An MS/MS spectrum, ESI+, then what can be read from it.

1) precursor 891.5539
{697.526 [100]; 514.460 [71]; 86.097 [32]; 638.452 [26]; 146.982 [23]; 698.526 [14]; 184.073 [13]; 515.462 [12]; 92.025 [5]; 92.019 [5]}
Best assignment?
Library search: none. No confident formula. Fragments with one fitting formula: 92.025 C4H2N3+, 86.097 C5H12N+. Elutes at 10.7 min.

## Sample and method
Acquired on: Q-Exactive MS
Study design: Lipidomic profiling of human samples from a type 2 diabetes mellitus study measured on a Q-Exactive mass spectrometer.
Run type: pooled QC
Data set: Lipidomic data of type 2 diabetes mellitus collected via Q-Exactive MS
